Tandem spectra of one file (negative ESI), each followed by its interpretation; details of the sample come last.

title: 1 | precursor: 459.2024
459.2027 <100> = C25H31O8- precursor
371.1864 <90> = C22H27O5- loss of C3H4O3
123.0452 <27> = C7H7O2-
-> C25H31O8-; most likely C25H32O8 as [M-H]-. No structure assigned. Confidence 0.71.

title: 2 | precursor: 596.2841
125.0973 <100> = C8H13O-
596.2847 <74> = C26H47NO12P- precursor
78.9589 <41> = O3P-
187.0977 <40> = C9H15O4-
97.0659 <19> = C6H9O-
394.1639 <19> = C16H29NO8P-
537.2109 <13> = C23H38O12P- loss of C3H9N
123.0817 <10> = C8H11O-
168.0433 <9> = C4H11NO4P-
152.9960 <6> = C3H6O5P-
57.0342 <6> = C3H5O-
122.9854 <5> = C2H4O4P-
258.1714 <5> = C13H24NO4-
-> A weak lead: PC 18:2;O4, C26H48NO12P, [M-H]-. Confidence 0.86.

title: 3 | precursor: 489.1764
489.1765 <100> = C25H29O10- precursor
117.0193 <74> = C4H5O4-
345.1705 <13> = C20H25O5-
-> Best ion formula, uncertain: C25H29O10-. Confidence 0.83.

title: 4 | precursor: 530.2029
241.0718 <100> = C11H13O6-
223.0612 <99> = C11H11O5-
530.2032 <74> = C27H32NO10- precursor
461.1324 <68> = C22H23NO10-•
-> Best ion formula, uncertain: C27H32NO10-. Confidence 0.67.

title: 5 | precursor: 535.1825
489.1771 <100> = C25H29O10- loss of CH2O2
117.0195 <49> = C4H5O4-
-> Best ion formula, uncertain: C26H31O12-. Confidence 0.58.

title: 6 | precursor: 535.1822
117.0195 <100> = C4H5O4-
489.1764 <97> = C25H29O10- loss of CH2O2
-> Best ion formula, uncertain: C26H31O12-. Confidence 0.58.

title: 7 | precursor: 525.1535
525.1536 <100> = C25H30ClO10- precursor
117.0194 <15> = C4H5O4-
489.1770 <13> = C25H29O10- loss of HCl
-> Best ion formula, uncertain: C25H30ClO10-. Confidence 0.83.

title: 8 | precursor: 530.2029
530.2032 <100> = C27H32NO10- precursor
241.0719 <62> = C11H13O6-
461.1330 <40> = C22H23NO10-•
-> Best ion formula, uncertain: C27H32NO10-. A better scan would help confirm this. Confidence 0.77.
